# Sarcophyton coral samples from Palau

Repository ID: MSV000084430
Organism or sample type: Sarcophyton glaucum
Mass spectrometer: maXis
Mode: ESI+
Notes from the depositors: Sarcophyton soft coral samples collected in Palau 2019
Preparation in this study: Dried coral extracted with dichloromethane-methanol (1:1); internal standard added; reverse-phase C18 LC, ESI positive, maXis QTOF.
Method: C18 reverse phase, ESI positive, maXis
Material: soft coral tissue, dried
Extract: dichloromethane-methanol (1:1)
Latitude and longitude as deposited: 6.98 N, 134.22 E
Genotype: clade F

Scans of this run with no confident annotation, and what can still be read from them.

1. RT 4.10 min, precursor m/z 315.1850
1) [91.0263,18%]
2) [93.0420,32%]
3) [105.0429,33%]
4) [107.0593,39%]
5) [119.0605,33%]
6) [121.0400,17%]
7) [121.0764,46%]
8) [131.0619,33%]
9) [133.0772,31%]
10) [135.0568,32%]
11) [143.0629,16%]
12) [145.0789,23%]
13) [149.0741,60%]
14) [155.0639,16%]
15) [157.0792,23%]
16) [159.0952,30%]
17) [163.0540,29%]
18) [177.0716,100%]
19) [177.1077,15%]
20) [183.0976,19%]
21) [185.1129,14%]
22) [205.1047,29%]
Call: By mass alone: 119.0605 C7H7N2+.

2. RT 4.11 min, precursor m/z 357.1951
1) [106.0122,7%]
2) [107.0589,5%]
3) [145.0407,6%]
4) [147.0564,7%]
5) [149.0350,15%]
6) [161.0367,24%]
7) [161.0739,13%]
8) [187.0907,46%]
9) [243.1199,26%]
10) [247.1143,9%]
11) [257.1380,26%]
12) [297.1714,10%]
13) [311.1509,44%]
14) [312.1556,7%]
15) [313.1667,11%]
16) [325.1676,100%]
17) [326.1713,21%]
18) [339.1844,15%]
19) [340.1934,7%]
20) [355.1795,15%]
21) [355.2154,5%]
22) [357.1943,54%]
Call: Precursor loses H2O to 339.1844, CH4O to 325.1676.

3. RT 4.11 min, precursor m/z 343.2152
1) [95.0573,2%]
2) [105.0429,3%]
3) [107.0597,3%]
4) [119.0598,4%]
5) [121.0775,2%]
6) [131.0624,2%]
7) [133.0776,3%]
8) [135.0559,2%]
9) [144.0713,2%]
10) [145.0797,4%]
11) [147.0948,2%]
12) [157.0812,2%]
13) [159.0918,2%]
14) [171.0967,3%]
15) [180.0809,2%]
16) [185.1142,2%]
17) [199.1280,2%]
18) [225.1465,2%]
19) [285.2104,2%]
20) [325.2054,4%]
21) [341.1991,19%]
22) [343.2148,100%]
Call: By mass alone: 159.0918 C10H11N2+, 119.0598 C7H7N2+. Formula candidates: C17H32N2O3P+ 0.13.

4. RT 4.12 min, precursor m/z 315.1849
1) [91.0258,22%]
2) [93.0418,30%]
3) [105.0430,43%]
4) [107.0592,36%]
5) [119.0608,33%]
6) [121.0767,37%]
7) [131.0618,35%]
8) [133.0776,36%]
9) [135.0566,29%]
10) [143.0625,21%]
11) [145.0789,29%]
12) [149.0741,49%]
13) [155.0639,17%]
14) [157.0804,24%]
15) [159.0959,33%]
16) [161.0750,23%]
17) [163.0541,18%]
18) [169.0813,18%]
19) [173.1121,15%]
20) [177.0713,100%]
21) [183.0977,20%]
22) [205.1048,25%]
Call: By mass alone: 119.0608 C7H7N2+.

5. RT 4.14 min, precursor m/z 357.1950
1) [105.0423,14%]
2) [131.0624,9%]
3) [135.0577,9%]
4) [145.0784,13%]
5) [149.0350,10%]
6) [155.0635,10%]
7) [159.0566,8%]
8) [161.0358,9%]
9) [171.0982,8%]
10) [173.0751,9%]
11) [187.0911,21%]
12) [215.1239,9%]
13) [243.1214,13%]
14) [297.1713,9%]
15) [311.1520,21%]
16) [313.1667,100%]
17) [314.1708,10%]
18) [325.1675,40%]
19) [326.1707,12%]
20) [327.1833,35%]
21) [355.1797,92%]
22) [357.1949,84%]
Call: Precursor loses CH2O to 327.1833, CH4O to 325.1675, C2H6O to 311.1520.

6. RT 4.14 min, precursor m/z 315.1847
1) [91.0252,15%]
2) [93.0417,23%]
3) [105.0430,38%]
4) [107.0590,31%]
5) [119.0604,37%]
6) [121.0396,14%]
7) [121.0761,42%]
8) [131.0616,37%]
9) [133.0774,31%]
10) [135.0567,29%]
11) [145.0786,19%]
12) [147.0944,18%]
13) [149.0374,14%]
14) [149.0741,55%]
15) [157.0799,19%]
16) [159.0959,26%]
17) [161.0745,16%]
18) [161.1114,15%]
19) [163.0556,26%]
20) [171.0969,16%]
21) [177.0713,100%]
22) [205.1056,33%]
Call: By mass alone: 119.0604 C7H7N2+.

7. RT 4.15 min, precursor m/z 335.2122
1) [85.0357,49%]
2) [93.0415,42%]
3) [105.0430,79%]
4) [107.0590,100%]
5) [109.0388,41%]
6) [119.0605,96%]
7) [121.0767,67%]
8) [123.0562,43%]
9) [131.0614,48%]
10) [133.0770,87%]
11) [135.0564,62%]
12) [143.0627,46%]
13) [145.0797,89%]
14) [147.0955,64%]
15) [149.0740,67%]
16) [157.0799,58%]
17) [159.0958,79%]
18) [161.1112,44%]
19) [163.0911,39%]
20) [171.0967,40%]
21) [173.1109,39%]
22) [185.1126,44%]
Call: By mass alone: 119.0605 C7H7N2+.

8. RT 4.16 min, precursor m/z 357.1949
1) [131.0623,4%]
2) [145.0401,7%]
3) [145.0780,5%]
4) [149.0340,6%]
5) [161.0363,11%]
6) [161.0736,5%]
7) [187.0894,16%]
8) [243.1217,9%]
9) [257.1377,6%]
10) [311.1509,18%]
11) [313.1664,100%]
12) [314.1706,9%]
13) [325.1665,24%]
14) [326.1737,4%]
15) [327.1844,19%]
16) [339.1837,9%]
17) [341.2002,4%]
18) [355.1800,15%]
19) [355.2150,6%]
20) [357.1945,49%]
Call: Precursor loses CH2O to 327.1844. Formula candidates: C17H30N2O4P+ 0.78. Top candidate: [M+H]+ of C17H29N2O4P. Under C17H30N2O4P+: peaks explained: 339.1837 C17H28N2O3P+, 327.1844 C16H28N2O3P+, 325.1665 C16H26N2O3P+, 313.1664 C15H26N2O3P+, 311.1509 C15H24N2O3P+, 161.0363 C6H10O3P+, 145.0401 C8H5N2O+.
